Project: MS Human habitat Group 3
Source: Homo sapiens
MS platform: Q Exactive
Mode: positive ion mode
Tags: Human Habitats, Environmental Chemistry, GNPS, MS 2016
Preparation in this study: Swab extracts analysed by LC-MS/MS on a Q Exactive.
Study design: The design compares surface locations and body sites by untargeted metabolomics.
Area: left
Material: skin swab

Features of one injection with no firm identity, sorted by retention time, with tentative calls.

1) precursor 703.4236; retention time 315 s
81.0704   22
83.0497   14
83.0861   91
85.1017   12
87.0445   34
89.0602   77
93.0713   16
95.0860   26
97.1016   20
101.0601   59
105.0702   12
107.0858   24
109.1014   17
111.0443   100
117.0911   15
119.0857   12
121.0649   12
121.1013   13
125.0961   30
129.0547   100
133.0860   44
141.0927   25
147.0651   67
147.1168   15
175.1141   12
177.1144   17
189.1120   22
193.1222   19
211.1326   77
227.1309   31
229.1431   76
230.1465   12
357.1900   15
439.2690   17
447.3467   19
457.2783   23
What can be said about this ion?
Low-mass fragments fit 147.1168 C11H15+, 129.0547 C6H9O3+, 121.1013 C9H13+, 121.0649 C8H9O+, 119.0857 C9H11+, 117.0911 C6H13O2+, 111.0443 C6H7O2+, 109.1014 C8H13+, 107.0858 C8H11+, 105.0702 C8H9+, 101.0601 C5H9O2+, 97.1016 C7H13+, 95.0860 C7H11+, 89.0602 C4H9O2+, 87.0445 C4H7O2+, 85.1017 C6H13+, 83.0861 C6H11+, 83.0497 C5H7O+, 81.0704 C6H9+. Possible markers: 89.0602 (polyethylene glycol unit). Ranked ion formulas (unconfirmed): C40H63O8S+ 0.21; C36H63O13+ 0.10. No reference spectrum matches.

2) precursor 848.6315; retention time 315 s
81.0704   3
83.0860   3
87.0445   5 C4H7O2+
89.0602   4
97.0652   4
99.0808   9 C6H11O+
101.0964   6 C6H13O+
105.0702   2
115.0756   20 C6H11O2+
117.0912   100 C6H13O2+
118.0944   6
133.0860   2
157.1221   4 C9H17O2+
159.1377   2
175.1328   41 C9H19O3+
176.1361   4
233.1745   14 C12H25O4+
291.2171   3
447.3465   7 C28H47O4+
448.3489   2
What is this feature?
Likely CC(O)COC(C)COC(C)COC(C)COC(C)COC(C)COC(C)COC(C)COC(C)COC(C)COC(C)COC(C)COC(C)COC(C)CO (C42H86O15, [M+NH4]+). Likely class: Organooxygen compounds. Estimated probability 0.78.
Possible structures for C42H86O15 [M+NH4]+ (probability): CC(O)COC(C)COC(C)COC(C)COC(C)COC(C)COC(C)COC(C)COC(C)COC(C)COC(C)COC(C)COC(C)COC(C)CO 78% | other 22%

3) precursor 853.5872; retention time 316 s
81.0704   1 C6H9+
83.0860   1 C6H11+
85.1026   1
87.0445   3 C4H7O2+
89.0602   8 C4H9O2+
93.0713   1
101.0613   1
107.0858   1 C8H11+
109.1027   1
117.0913   1 C6H13O2+
119.0871   1
121.0650   1 C8H9O+
121.1029   1
123.0806   1 C8H11O+
125.0964   1
131.0702   1 C6H11O3+
133.0859   5
135.0807   1 C9H11O+
145.1028   1
147.0822   1
149.0980   1
165.0935   1
173.0831   1
177.1121   1 C8H17O4+
184.0737   1
227.1307   1
247.2051   1 C17H27O+
291.2367   1
447.3546   1
853.5856   100 C42H86NaO15+ (precursor)
What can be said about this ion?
[M+Na]+ of C42H86O15; best candidate, uncertain: CC(O)COC(C)COC(C)COC(C)COC(C)COC(C)COC(C)COC(C)COC(C)COC(C)COC(C)COC(C)COC(C)COC(C)CO. Another ion of the same compound would help confirm this. Estimated probability 0.54.

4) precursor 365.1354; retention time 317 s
81.0704   2 C6H9+
83.0860   1 C6H11+
85.1016   6 C6H13+
86.0605   3
87.0455   1
89.0602   11
93.0712   1
95.0506   1
95.0859   2 C7H11+
97.1027   1
99.0818   1
99.1181   1
103.0404   1
104.0711   1
107.0705   1 C4H11O3+
107.0858   1 C8H11+
109.1015   1 C8H13+
119.0873   1
121.1027   1
123.0821   1
133.0653   1 C9H9O+
133.0859   7
135.1183   1
151.0983   1
159.1184   1
163.0984   1
177.1121   2
195.1226   9
243.0988   1 C13H16NaO3+
306.2786   2
347.2630   1
349.2947   9
365.1355   100 C20H22NaO5+ (precursor)
Annotation?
[M+Na]+ of C20H22O5; a weak lead is Di(propylene glycol) dibenzoate, CC(COCC(C)OC(=O)c1ccccc1)OC(=O)c1ccccc1 or something close to it. Estimated probability 0.55.
Possible structures for C20H22O5 [M+Na]+ (probability): Di(propylene glycol) dibenzoate, CC(COCC(C)OC(=O)c1ccccc1)OC(=O)c1ccccc1 12% | 3-(3-benzoyloxypropoxy)propyl benzoate, O=C(OCCCOCCCOC(=O)c1ccccc1)c1ccccc1 5% | other 83%

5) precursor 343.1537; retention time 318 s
95.0495   3
105.0338   81 C7H5O+
106.0370   8
163.0752   100 C10H11O2+
164.0785   14
Which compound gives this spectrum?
[M+H]+ of C20H22O5; best candidate, uncertain: Di(propylene glycol) dibenzoate, CC(COCC(C)OC(=O)c1ccccc1)OC(=O)c1ccccc1. Likely class: Benzene and substituted derivatives. Estimated probability 0.61.
Possible structures for C20H22O5 [M+H]+ (probability): Di(propylene glycol) dibenzoate, CC(COCC(C)OC(=O)c1ccccc1)OC(=O)c1ccccc1 61% | 2-(2-benzoyloxypropoxy)propyl benzoate, CC(COC(=O)c1ccccc1)OCC(C)OC(=O)c1ccccc1 11% | 3-(3-benzoyloxypropoxy)propyl benzoate, O=C(OCCCOCCCOC(=O)c1ccccc1)c1ccccc1 10% | 2-(1-benzoyloxypropan-2-yloxy)propyl benzoate, CC(COC(=O)c1ccccc1)OC(C)COC(=O)c1ccccc1 9% | other 9%

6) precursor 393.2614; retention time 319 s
79.0554   1
81.0704   4 C6H9+
83.0861   2 C6H11+
85.1017   7 C6H13+
87.0453   1
89.0602   26
93.0703   3 C7H9+
95.0495   2 C6H7O+
95.0859   3 C7H11+
97.0653   2 C6H9O+
97.1016   2 C7H13+
99.0454   1
99.0809   2 C6H11O+
105.0702   2 C8H9+
107.0859   2 C8H11+
109.0664   1
109.1015   3 C8H13+
119.0856   2 C9H11+
121.0650   7 C8H9O+
121.1012   2 C9H13+
123.0823   1
123.1169   2 C9H15+
125.0611   1
125.0962   2
133.0859   15
135.1185   2
147.1168   2 C11H15+
149.0232   8
150.0266   6
159.1195   1
165.0913   3 C10H13O2+
177.1119   2
181.1250   1
239.1485   4
315.1851   1
393.2606   100 C21H38NaO5+ (precursor)
Best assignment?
Tentatively the lipid MG 18:2;O (C21H38O5, [M+Na]+). Another ion of the same compound would help confirm this. Estimated probability 0.64.

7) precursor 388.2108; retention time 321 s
81.0704   39 C6H9+
83.0861   38 C6H11+
93.0704   12 C7H9+
95.0860   40 C7H11+
97.1016   33 C7H13+
105.0339   26 C7H5O+
105.0703   13 C8H9+
107.0870   25
109.1015   32 C8H13+
111.1171   14 C8H15+
119.0860   14 C9H11+
121.1028   23
123.1170   31 C9H15+
125.0962   16
131.0872   14
133.1029   17
135.1167   24 C10H15+
145.1011   12 C11H13+
147.1168   24 C11H15+
149.1345   12
159.1189   12
161.1324   22 C12H17+
163.0752   100 C10H11O2+
164.0789   12
173.1325   31 C13H17+
174.1357   10
175.1509   10
185.1350   17
189.1145   11 C12H15NO+•
245.2262   15
263.2366   28
269.2305   37
270.2293   22
297.2571   13
343.2622   12
353.2677   27
Identity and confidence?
Ion formula probably C22H30NO5+. Estimated probability 0.63.

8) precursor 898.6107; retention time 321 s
83.0861   4
85.1017   18 C6H13+
87.0446   38 C4H7O2+
89.0602   100 C4H9O2+
90.0635   4
91.0546   3
93.0704   3
107.0859   3
117.0912   5 C6H13O2+
119.0857   3
121.0649   11 C8H9O+
131.0703   13 C6H11O3+
133.0859   67
134.0892   4
135.0804   5 C9H11O+
147.0803   10 C10H11O+
149.0961   6 C10H13O+
163.1116   4
165.0909   6 C10H13O2+
175.0966   8 C8H15O4+
177.1121   18 C8H17O4+
191.1066   3
193.1221   3
209.1168   2
211.1326   3
219.1222   2
221.1370   3
247.2054   20 C17H27O+
248.2090   4
273.2206   3
291.2314   22 C19H31O2+
292.2346   5
317.2469   2
335.2578   3
447.3461   5 C28H47O4+
898.6110   4 C45H88NO16+ (precursor)
What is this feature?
[M+NH4]+ of C45H84O16; a weak lead is CCCCCCCCCc1ccc(OCCOCCOCCOCCOCCOCCOCCOCCOCCOCCOCCOCCOCCOCCOCCO)cc1 or something close to it. Estimated probability 0.52.
Possible structures for C45H84O16 [M+NH4]+ (probability): CCCCCCCCCc1ccc(OCCOCCOCCOCCOCCOCCOCCOCCOCCOCCOCCOCCOCCOCCOCCO)cc1 39% | CCC(C)CCC(CC)c1ccc(OCCOCCOCCOCCOCCOCCOCCOCCOCCOCCOCCOCCOCCOCCOCCO)cc1 4% | other 57%

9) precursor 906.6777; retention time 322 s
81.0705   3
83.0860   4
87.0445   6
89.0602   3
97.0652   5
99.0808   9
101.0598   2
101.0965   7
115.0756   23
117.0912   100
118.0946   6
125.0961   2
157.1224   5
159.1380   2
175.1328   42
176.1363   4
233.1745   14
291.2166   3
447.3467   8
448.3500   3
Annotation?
Low-mass fragments fit 157.1224 C9H17O2+, 117.0912 C6H13O2+, 115.0756 C6H11O2+, 101.0965 C6H13O+, 99.0808 C6H11O+, 87.0445 C4H7O2+. No confident formula. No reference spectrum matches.

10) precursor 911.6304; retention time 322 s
81.0711   1
83.0861   2 C6H11+
85.1018   1 C6H13+
87.0446   4 C4H7O2+
89.0602   4 C4H9O2+
93.0711   1
95.0504   1
95.0861   1 C7H11+
97.1025   1
99.0455   1
101.0611   1
101.0976   1
103.0393   7 C4H7O3+
107.0858   1 C8H11+
109.1026   1
111.0454   1
117.0925   1
119.0872   1
121.0663   1
121.1026   1
123.0821   1
125.0976   1
131.0718   1
133.0861   3
133.1027   1
135.0822   1
147.0673   1
147.0819   1
149.0254   1
149.0978   1
165.0930   1
227.1280   1 C12H19O4+
247.2054   1 C17H27O+
291.2310   1
447.3543   1
911.6270   100 C45H92NaO16+ (precursor)
Annotation?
[M+Na]+ of C45H92O16; best candidate, uncertain: CC(O)COC(C)COC(C)COC(C)COC(C)COC(C)COC(C)COC(C)COC(C)COC(C)COC(C)COC(C)COC(C)COC(C)COC(C)CO. Another ion of the same compound would help confirm this. Estimated probability 0.70.

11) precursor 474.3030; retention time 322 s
81.0704   26 C6H9+
83.0497   15 C5H7O+
83.0860   84 C6H11+
85.1017   19 C6H13+
87.0445   14 C4H7O2+
89.0602   32 C4H9O2+
93.0703   16 C7H9+
95.0859   27 C7H11+
97.1016   13 C7H13+
101.0600   56 C5H9O2+
107.0858   22 C8H11+
109.1014   22 C8H13+
111.0443   90 C6H7O2+
119.0857   12 C9H11+
121.0649   12 C8H9O+
121.1012   15 C9H13+
125.0978   13
129.0546   100 C6H9O3+
133.0859   20
135.1186   12
141.0910   27 C8H13O2+
147.0650   68 C6H11O4+
147.1166   17 C11H15+
163.1117   19 C11H15O+
193.1222   17 C12H17O2+
211.1326   80 C12H19O3+
212.1363   13
223.1324   23 C13H19O3+
229.1431   73 C12H21O4+
230.1505   13
329.2318   17 C18H33O5+
357.1908   17 C18H29O7+
439.2766   24
447.3481   14
457.2785   84 C24H41O8+ (NH3 lost)
458.2817   37
Best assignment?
Ion formula probably C24H44NO8+. Estimated probability 0.81.

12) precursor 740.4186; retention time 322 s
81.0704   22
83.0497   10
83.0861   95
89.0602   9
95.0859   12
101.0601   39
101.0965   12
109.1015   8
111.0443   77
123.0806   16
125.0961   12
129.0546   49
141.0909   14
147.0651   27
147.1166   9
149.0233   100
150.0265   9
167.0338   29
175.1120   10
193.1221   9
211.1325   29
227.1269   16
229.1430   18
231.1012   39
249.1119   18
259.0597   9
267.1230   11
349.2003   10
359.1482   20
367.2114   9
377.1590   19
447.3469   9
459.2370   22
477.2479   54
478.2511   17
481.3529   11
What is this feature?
Low-mass fragments fit 147.1166 C11H15+, 141.0909 C8H13O2+, 129.0546 C6H9O3+, 123.0806 C8H11O+, 111.0443 C6H7O2+, 109.1015 C8H13+, 101.0965 C6H13O+, 101.0601 C5H9O2+, 95.0859 C7H11+, 89.0602 C4H9O2+, 83.0861 C6H11+, 83.0497 C5H7O+, 81.0704 C6H9+. Ranked ion formulas (unconfirmed): C31H67NO16P+ 0.13; C36H63NNaO13+ 0.08; C38H62NO13+ 0.08. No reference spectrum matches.

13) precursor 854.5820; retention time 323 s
83.0861   3
85.1017   17 C6H13+
87.0445   35 C4H7O2+
89.0602   100 C4H9O2+
90.0634   4
91.0546   3
93.0702   3
107.0857   2
117.0911   3
119.0858   2
121.0649   13 C8H9O+
131.0703   13 C6H11O3+
133.0859   69
134.0892   4
135.0804   4
147.0803   10 C10H11O+
149.0960   6 C10H13O+
163.1117   4
165.0909   6 C10H13O2+
175.0966   9 C8H15O4+
177.1121   19 C8H17O4+
191.1063   3
193.1222   3
211.1324   3
221.1377   3
235.1319   2
247.2053   22 C17H27O+
248.2086   4
273.2206   4
289.2524   2
291.2313   24 C19H31O2+
292.2350   5
335.2575   4
447.3462   4
837.5558   2
854.5854   5 C43H84NO15+ (precursor)
Best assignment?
[M+NH4]+ of C43H80O15; a weak lead is CCCCCCCCCc1ccc(OCCOCCOCCOCCOCCOCCOCCOCCOCCOCCOCCOCCOCCOCCO)cc1 or something close to it. Estimated probability 0.52.
Possible structures for C43H80O15 [M+NH4]+ (probability): CCCCCCCCCc1ccc(OCCOCCOCCOCCOCCOCCOCCOCCOCCOCCOCCOCCOCCOCCO)cc1 33% | CCC(C)CCC(CC)c1ccc(OCCOCCOCCOCCOCCOCCOCCOCCOCCOCCOCCOCCOCCOCCO)cc1 6% | CCCCCCC(C)(C)c1ccc(OCCOCCOCCOCCOCCOCCOCCOCCOCCOCCOCCOCCOCCOCCO)cc1 4% | other 57%

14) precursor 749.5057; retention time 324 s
81.0704   4
83.0861   4 C6H11+
85.1017   18 C6H13+
87.0446   33 C4H7O2+
89.0602   100 C4H9O2+
90.0635   4
91.0546   3
93.0703   4 C7H9+
95.0860   3
105.0701   3
107.0858   4
117.0911   4
119.0857   3
121.0650   16 C8H9O+
125.0963   3
131.0704   11 C6H11O3+
133.0860   60
134.0894   4
135.0805   5 C9H11O+
147.0803   10 C10H11O+
149.0959   7 C10H13O+
163.1116   4 C11H15O+
165.0910   7 C10H13O2+
175.0965   5 C8H15O4+
177.1122   15 C8H17O4+
191.1064   3
193.1220   3
209.1166   3
211.1323   3
227.1263   4
247.2054   19 C17H27O+
248.2084   4
273.2206   3
291.2315   23 C19H31O2+
292.2348   4
447.3463   5
Which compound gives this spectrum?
[M+H]+ of C39H72O13; a weak lead is CCCCCCCCCc1ccc(OCCOCCOCCOCCOCCOCCOCCOCCOCCOCCOCCOCCO)cc1 or something close to it. Estimated probability 0.52.
Possible structures for C39H72O13 [M+H]+ (probability): CCCCCCCCCc1ccc(OCCOCCOCCOCCOCCOCCOCCOCCOCCOCCOCCOCCO)cc1 38% | other 62%

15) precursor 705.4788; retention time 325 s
81.0704   3
83.0861   3
85.1017   19 C6H13+
87.0445   27 C4H7O2+
89.0602   100 C4H9O2+
90.0635   4
91.0546   3
93.0703   4
95.0860   3
105.0701   3
107.0858   3
117.0913   3
119.0856   3
121.0649   16 C8H9O+
125.0961   3
131.0703   9 C6H11O3+
133.0859   62
134.0893   4
135.0803   5 C9H11O+
147.0803   11 C10H11O+
149.0960   7 C10H13O+
163.1116   5 C11H15O+
165.0909   8 C10H13O2+
175.0965   4
177.1122   15 C8H17O4+
191.1062   3
193.1224   3
209.1165   3
227.1264   3
247.2054   19 C17H27O+
248.2084   4
273.2209   3
291.2314   23 C19H31O2+
292.2350   5
335.2569   3
447.3462   4
Best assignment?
[M+H]+ of C37H68O12; a weak lead is CCCCCCCCCc1ccc(OCCOCCOCCOCCOCCOCCOCCOCCOCCOCCOCCO)cc1 or something close to it. Likely class: Phenol ethers. Estimated probability 0.52.
Possible structures for C37H68O12 [M+H]+ (probability): CCCCCCCCCc1ccc(OCCOCCOCCOCCOCCOCCOCCOCCOCCOCCOCCO)cc1 38% | CCCCCCC(C)(C)c1ccc(OCCOCCOCCOCCOCCOCCOCCOCCOCCOCCOCCO)cc1 4% | CCC(C)CCC(CC)c1ccc(OCCOCCOCCOCCOCCOCCOCCOCCOCCOCCOCCO)cc1 3% | other 55%

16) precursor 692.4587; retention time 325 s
81.0704   7 C6H9+
83.0861   7 C6H11+
85.1017   15 C6H13+
87.0446   44 C4H7O2+
89.0602   35 C4H9O2+
93.0704   5 C7H9+
95.0859   8 C7H11+
97.1015   6 C7H13+
103.0393   100 C4H7O3+
107.0858   9 C8H11+
109.1014   8 C8H13+
117.0912   6 C6H13O2+
119.0856   6 C9H11+
121.0649   13 C8H9O+
121.1013   6 C9H13+
125.0961   8
131.0703   17 C6H11O3+
133.0859   24
133.1008   5
135.0805   7 C9H11O+
147.0656   12 C6H11O4+
147.0809   8 C10H11O+
149.0961   7 C10H13O+
163.1125   6 C11H15O+
165.0909   9 C10H13O2+
167.1064   5 C10H15O2+
175.0974   11 C8H15O4+
177.1131   7 C8H17O4+
184.0732   22 C9H12O4+•
191.0925   6 C8H15O5+
227.1263   6
247.2054   17 C17H27O+
291.2316   21 C19H31O2+
292.2349   5
447.3476   7
692.4613   9 C35H66NO12+ (precursor)
Which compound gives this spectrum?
[M+NH4]+ of C35H62O12; a weak lead is CCCCCCCCCc1ccc(OCCOCCOCCOCCOCCOCCOCCOCCOCCOCC(=O)O)cc1 or something close to it. Estimated probability 0.52.
Possible structures for C35H62O12 [M+NH4]+ (probability): CCCCCCCCCc1ccc(OCCOCCOCCOCCOCCOCCOCCOCCOCCOCC(=O)O)cc1 27% | CCC(C)CCC(CC)c1ccc(OCCOCCOCCOCCOCCOCCOCCOCCOCCOCC(=O)O)cc1 3% | other 70%
